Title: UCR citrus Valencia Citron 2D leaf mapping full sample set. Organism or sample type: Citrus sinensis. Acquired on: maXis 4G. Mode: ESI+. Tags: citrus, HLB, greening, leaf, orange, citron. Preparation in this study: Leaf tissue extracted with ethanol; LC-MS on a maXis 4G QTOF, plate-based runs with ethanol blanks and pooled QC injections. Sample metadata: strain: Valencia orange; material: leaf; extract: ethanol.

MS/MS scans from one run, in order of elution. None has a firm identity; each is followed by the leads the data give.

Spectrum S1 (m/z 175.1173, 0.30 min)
{82.0631 / 1; 84.9557 / 1; 104.9856 / 1; 106.0386 / 1; 112.0814 / 4; 113.0630 / 1; 114.1008 / 2; 115.0873 / 2 (C5H11N2O+); 116.0687 / 13; 116.0896 / 2; 117.0772 / 1; 118.0844 / 1; 130.0955 / 11; 145.0288 / 2; 156.0942 / 1; 157.1149 / 1; 158.0906 / 10 (C6H12N3O2+); 175.1168 / 100 (C6H15N4O2+ (precursor))}
ID: [M+H]+ of C6H14N4O2, probably Arginine, NC(N)=NCCCC(N)C(=O)O. This scan alone may not settle the call. Confidence 0.72.
Structure candidates for C6H14N4O2 [M+H]+, most likely first: Arginine, NC(N)=NCCCC(N)C(=O)O 0.72; not listed 0.28

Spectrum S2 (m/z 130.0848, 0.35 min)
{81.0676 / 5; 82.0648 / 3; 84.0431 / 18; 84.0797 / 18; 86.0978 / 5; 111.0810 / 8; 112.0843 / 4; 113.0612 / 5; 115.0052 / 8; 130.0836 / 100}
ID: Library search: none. Formula: undetermined. Precursor loses CH2O2 to 84.0797, C2H6O to 84.0431. By mass alone: 84.0797 C5H10N+, 82.0648 C5H8N+. Possible markers: 84.0797 (lysine or pipecolate immonium).

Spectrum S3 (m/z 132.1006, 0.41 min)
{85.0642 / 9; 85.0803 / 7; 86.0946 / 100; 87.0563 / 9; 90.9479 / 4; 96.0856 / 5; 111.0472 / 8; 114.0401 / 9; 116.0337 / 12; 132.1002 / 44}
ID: Tentative composition C6H14NO2+. This scan alone may not settle the call.

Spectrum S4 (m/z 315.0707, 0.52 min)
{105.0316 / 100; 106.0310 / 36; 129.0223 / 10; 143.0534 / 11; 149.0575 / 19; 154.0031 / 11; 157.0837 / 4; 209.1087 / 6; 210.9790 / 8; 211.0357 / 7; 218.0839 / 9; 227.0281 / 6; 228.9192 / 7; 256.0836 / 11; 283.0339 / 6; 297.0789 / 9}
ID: Ion formula C13H15O9+; adduct and structure open. This scan alone may not settle the call. Much of the strong signal is not assigned to this ion.

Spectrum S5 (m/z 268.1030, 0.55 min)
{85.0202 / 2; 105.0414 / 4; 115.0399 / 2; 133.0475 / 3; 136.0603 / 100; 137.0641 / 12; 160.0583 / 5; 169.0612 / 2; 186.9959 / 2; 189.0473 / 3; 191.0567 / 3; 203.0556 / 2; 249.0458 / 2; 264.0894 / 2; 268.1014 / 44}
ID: [M+H]+ of C10H13N5O4, probably Adenosine, Nc1ncnc2c1ncn2C1OC(CO)C(O)C1O. Confidence 0.76.
Structure candidates for C10H13N5O4 [M+H]+, most likely first: Adenosine, Nc1ncnc2c1ncn2C1OC(CO)C(O)C1O 0.76; not listed 0.24

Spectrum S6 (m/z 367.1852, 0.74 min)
{86.0616 / 2; 105.0339 / 3 (C7H5O+); 123.0471 / 2; 160.0747 / 13 (C10H10NO+); 175.0282 / 2; 177.0539 / 2 (C10H9O3+); 205.1272 / 4; 255.0790 / 2; 261.0607 / 2; 285.0201 / 2; 322.1286 / 18 (C16H20NO6+); 329.0959 / 2; 347.0627 / 2; 349.0931 / 2; 352.0320 / 2; 365.0840 / 3; 365.1217 / 2; 367.1862 / 100 (C18H27N2O6+ (precursor))}
ID: C18H27N2O6+; most likely C18H26N2O6 as [M+H]+. No structure assigned. This scan alone may not settle the call. Confidence 0.93.
Structure candidates for C18H26N2O6 [M+H]+, most likely first: CN(C)CCc1c[nH]c2ccc(OC3OC(CO)C(O)C(O)C3O)cc12 0.48; CN(C)CCc1c[nH]c2cc(OC3OC(CO)C(O)C(O)C3O)ccc12 0.17; not listed 0.35

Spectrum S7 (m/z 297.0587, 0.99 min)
{91.0517 / 14; 105.0319 / 100 (C7H5O+); 106.0354 / 19; 113.0239 / 6 (C5H5O3+); 123.0434 / 14 (C7H7O2+); 128.0663 / 6; 129.0565 / 5; 136.9014 / 5; 138.0910 / 6; 173.9848 / 5; 189.0164 / 7; 206.0469 / 5; 209.0737 / 6; 254.1477 / 7; 255.0007 / 7; 271.1542 / 5; 272.9500 / 8; 273.1562 / 10}
ID: Tentative composition C13H13O8+. This scan alone may not settle the call. Confidence 0.65.
Structure candidates for C13H12O8 [M+H]+, most likely first: 2-(2-benzoyloxy-2-oxoethyl)-2-hydroxybutanedioic acid, O=C(O)CC(O)(CC(=O)OC(=O)c1ccccc1)C(=O)O 0.07; 2-benzoyloxypropane-1,2,3-tricarboxylic acid, O=C(O)CC(CC(=O)O)(OC(=O)c1ccccc1)C(=O)O 0.05; not listed 0.88

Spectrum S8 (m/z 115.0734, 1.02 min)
{79.0547 / 9 (C6H7+); 85.0637 / 9 (C5H9O+); 93.0444 / 12; 94.9147 / 7; 97.0634 / 100 (C6H9O+); 100.9362 / 10; 115.0739 / 92 (C6H11O2+ (precursor))}
ID: C6H11O2+; most likely C6H10O2 as [M+H]+. No structure assigned. Confidence 0.81.

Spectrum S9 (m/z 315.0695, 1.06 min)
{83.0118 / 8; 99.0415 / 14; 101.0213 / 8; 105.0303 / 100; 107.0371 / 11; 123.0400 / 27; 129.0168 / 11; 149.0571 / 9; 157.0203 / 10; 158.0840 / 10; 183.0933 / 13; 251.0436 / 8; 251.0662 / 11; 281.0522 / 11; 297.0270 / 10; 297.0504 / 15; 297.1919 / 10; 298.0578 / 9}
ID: Ion formula C13H15O9+; adduct and structure open. This scan alone may not settle the call. Much of the strong signal is not assigned to this ion.

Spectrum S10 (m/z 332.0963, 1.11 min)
{105.0319 / 100 (C7H5O+); 106.0350 / 11; 123.0439 / 8 (C7H7O2+); 145.0147 / 6; 149.0521 / 13; 165.0418 / 7; 168.0672 / 8; 180.9221 / 9; 181.0143 / 4; 197.0764 / 5; 197.1163 / 7 (C11H17O3+); 213.9732 / 7; 217.0387 / 6; 219.0521 / 5; 230.0895 / 5; 259.0863 / 5; 297.0597 / 14 (C13H13O8+); 298.0582 / 15}
ID: C13H18NO9+; most likely C13H14O9 as [M+NH4]+. No structure assigned. This scan alone may not settle the call. Confidence 0.88.
Structure candidates for C13H14O9 [M+NH4]+, most likely first: 2-benzoyloxy-3,4,5-trihydroxyhexanedioic acid, O=C(OC(C(=O)O)C(O)C(O)C(O)C(=O)O)c1ccccc1 0.40; O=C(OC(C(O)C(=O)O)C(O)C(O)C(=O)O)c1ccccc1 (in silico) 0.03; not listed 0.57

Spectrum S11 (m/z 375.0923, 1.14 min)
{99.0433 / 6 (C5H7O2+); 105.0154 / 23; 127.0385 / 100 (C6H7O3+); 127.0745 / 16 (C7H11O2+); 135.0485 / 10; 147.0422 / 8; 151.0391 / 7 (C8H7O3+); 152.0590 / 9; 159.0260 / 11; 163.0401 / 21; 164.0390 / 9; 196.1306 / 8; 199.0617 / 11; 233.0681 / 6; 245.0677 / 10; 297.0542 / 8; 310.0300 / 8; 337.0614 / 8}
ID: Tentative composition C15H19O11+. This scan alone may not settle the call. Confidence 0.87.

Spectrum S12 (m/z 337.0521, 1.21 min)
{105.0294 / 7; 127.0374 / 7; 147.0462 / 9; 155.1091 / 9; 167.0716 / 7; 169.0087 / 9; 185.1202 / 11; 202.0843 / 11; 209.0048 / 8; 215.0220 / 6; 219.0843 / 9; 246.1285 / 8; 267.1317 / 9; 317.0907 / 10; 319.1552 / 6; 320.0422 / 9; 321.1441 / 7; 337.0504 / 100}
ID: Tentative composition C16H15Cl2N2O2+. This scan alone may not settle the call.

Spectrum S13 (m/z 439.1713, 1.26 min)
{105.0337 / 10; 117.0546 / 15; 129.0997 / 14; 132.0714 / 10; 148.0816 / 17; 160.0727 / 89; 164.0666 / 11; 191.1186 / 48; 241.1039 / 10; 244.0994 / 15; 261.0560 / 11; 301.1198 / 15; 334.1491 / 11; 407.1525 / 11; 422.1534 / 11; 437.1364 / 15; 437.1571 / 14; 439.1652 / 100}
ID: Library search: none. Formula: undetermined. By mass alone: 117.0546 C5H9O3+.

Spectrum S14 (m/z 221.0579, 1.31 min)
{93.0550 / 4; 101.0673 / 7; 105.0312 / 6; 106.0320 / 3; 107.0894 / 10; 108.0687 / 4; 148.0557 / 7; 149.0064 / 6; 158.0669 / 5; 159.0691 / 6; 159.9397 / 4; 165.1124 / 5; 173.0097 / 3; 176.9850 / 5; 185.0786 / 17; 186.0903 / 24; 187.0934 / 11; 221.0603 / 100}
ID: Ion formula C10H10ClN4+; adduct and structure open. This scan alone may not settle the call.

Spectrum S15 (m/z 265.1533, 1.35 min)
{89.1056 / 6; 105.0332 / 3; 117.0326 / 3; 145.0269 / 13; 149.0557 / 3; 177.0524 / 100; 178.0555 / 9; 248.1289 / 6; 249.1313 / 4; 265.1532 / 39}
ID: Ion formula C14H21N2O3+; adduct and structure open. This scan alone may not settle the call. Much of the strong signal is not assigned to this ion.

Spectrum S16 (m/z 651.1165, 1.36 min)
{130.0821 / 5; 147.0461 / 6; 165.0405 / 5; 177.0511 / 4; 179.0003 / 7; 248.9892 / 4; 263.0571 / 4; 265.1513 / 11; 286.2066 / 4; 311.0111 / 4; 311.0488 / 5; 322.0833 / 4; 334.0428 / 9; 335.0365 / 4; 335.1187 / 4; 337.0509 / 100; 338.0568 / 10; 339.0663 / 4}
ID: Tentative composition C26H28NaO18+. Class: Tannins. Confidence 0.83.

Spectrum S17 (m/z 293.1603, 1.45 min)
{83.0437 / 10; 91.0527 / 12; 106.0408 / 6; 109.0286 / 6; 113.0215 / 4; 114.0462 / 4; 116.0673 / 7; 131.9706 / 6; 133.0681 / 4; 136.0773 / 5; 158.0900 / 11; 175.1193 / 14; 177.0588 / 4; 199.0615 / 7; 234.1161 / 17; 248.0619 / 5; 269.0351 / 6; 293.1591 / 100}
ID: C14H21N4O3+; most likely C14H20N4O3 as [M+H]+. No structure assigned.

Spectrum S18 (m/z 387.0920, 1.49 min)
{117.0338 / 7 (C8H5O+); 145.0258 / 13; 146.0299 / 3; 149.0591 / 10 (C9H9O2+ (*C=Cc1ccc(O)c(OC)c1)); 177.0533 / 100 (C10H9O3+ feruloyl acylium); 178.0551 / 14; 179.0519 / 3}
ID: [M+H]+ of C16H18O11, probably O-Feruloylgalactaric acid, COc1cc(C=CC(=O)OC(C(=O)O)C(O)C(O)C(O)C(=O)O)ccc1O. Class: Organooxygen compounds. Another ion of the same compound would help confirm this. Confidence 0.77.

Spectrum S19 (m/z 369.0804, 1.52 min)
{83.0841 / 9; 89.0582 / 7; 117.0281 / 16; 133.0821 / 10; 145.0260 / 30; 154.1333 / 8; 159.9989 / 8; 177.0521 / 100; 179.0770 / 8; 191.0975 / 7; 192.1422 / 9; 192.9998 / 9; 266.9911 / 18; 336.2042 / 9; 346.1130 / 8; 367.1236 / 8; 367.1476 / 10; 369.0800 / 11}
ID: Tentative composition C16H17O10+. This scan alone may not settle the call. Much of the strong signal is not assigned to this ion.

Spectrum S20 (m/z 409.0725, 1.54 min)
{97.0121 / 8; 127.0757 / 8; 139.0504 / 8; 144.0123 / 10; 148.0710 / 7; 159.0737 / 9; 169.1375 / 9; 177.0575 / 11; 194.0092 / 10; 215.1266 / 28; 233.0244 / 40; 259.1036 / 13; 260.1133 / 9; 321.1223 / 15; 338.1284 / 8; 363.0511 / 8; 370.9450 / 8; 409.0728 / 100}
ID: Tentative composition C16H18NaO11+. This scan alone may not settle the call.

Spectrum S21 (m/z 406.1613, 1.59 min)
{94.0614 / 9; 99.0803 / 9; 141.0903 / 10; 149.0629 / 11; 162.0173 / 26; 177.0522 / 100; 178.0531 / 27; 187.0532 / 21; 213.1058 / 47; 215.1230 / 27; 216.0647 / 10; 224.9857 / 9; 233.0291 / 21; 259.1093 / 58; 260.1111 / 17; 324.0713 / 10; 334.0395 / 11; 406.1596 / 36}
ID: Tentative composition C24H24NO5+. This scan alone may not settle the call. Much of the strong signal is not assigned to this ion.

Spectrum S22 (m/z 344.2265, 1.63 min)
{84.0820 / 2; 87.0425 / 3; 89.0577 / 36; 133.0828 / 32; 177.1119 / 15 (C8H17O4+); 221.1442 / 8; 222.1466 / 2; 239.1480 / 3; 283.1782 / 4; 327.2010 / 100 (C14H31O8+); 328.2063 / 5; 344.2227 / 5}
ID: Tentative composition C14H34NO8+. Another ion of the same compound would help confirm this. Confidence 0.78.

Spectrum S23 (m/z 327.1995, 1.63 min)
{79.0460 / 8; 89.0339 / 5; 89.0583 / 87 (C4H9O2+); 90.0641 / 8; 106.0349 / 7; 115.0766 / 6; 133.0832 / 100; 145.0612 / 6; 149.0946 / 5 (C10H13O+); 172.0994 / 7; 177.0661 / 5; 177.1115 / 58 (C8H17O4+); 178.0522 / 7; 239.1466 / 8 (C10H23O6+); 279.0225 / 8; 283.1748 / 12 (C12H27O7+); 284.1870 / 6; 327.2018 / 100 (C14H31O8+ (precursor))}
ID: Ion formula C14H31O8+; adduct and structure open. Class: Organooxygen compounds. Confidence 0.98.

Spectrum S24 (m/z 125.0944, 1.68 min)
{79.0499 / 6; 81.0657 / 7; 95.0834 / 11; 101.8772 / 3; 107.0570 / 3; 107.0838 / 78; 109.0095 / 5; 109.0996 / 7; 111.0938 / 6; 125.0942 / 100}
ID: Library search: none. Formula: undetermined. Precursor loses H2O to 107.0838, CH2O to 95.0834.

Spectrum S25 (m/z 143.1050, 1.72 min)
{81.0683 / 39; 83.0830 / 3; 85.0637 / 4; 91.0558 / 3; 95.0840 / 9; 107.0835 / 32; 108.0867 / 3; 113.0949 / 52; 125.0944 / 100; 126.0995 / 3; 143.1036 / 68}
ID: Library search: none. Formula: undetermined. Precursor loses H2O to 125.0944, CH2O to 113.0949, 2 H2O to 107.0835.
